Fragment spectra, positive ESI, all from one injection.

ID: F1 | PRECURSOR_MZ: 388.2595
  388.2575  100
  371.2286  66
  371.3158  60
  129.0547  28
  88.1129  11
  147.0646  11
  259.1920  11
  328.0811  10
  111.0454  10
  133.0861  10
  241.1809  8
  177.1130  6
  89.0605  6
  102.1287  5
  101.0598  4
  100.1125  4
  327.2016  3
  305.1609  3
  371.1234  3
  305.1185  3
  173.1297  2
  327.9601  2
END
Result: Small ions: 102.1287 C6H16N+, 100.1125 C6H14N+, 89.0605 C4H9O2+, 88.1129 C5H14N+. Observed at 12.7 min.

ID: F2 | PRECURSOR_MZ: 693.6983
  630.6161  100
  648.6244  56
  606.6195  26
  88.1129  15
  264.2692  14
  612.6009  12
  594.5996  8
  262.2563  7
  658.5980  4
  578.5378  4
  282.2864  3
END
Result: Likely inorganic or metal-containing ion. Observed at 8.5 min.

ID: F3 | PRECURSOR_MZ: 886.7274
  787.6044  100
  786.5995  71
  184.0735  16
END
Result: Likely formula C51H100NO8P ([M+H]+, ion C51H101NO8P+). Observed at 6.9 min.
Fragment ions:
  184.0735 = C5H15NO4P+
  786.5995 = C44H85NO8P+

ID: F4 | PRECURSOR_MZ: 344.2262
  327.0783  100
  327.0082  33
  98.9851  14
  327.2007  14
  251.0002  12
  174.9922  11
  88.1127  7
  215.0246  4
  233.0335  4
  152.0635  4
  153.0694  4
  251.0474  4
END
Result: Best ion formula, uncertain: C14H34NO8+. This spectrum alone may not be enough to confirm it. Some main peaks are unassigned, so the spectrum may be mixed. Observed at 13.6 min.

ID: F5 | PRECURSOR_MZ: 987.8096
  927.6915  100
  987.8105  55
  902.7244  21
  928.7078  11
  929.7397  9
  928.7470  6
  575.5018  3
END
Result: The ion is C63H107N2O6+. Another ion of the same compound would help confirm this. Observed at 10.1 min.

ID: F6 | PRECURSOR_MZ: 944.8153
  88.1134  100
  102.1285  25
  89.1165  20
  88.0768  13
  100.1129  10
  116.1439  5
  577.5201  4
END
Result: Small ions: 102.1285 C6H16N+, 100.1129 C6H14N+, 88.0768 C4H10NO+. Observed at 10.2 min.

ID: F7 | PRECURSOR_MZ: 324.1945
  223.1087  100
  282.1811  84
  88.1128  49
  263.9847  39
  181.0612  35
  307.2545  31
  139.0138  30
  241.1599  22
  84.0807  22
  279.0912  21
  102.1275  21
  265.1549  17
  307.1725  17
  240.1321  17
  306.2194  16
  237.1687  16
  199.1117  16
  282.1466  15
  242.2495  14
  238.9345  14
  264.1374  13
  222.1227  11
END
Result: Precursor loses C3H6 to 282.1466. Small ions: 102.1275 C6H16N+, 88.1128 C5H14N+, 84.0807 C5H10N+. Observed at 15.6 min.

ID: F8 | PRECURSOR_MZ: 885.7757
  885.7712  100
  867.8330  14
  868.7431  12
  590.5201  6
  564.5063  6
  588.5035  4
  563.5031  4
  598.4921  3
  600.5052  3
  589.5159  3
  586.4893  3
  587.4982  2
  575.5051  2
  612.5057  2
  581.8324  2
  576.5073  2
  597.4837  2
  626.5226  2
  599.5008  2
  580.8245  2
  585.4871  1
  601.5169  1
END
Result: Best ion formula, uncertain: C56H102NO6+. What was isolated is the M+1 isotope of that ion. Observed at 10.1 min.

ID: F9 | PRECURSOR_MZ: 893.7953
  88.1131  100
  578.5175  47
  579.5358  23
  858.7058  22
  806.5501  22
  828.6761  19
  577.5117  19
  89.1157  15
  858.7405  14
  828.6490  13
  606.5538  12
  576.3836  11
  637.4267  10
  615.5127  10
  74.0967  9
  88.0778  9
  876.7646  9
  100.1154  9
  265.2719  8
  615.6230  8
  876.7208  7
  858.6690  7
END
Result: Small ions: 88.1131 C5H14N+, 74.0967 C4H12N+. Observed at 10.3 min.

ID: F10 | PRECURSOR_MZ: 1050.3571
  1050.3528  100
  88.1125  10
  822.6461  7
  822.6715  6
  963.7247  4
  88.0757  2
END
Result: Small ions: 88.1125 C5H14N+, 88.0757 C4H10NO+. Observed at 9.6 min.

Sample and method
Run type: pooled QC
Method: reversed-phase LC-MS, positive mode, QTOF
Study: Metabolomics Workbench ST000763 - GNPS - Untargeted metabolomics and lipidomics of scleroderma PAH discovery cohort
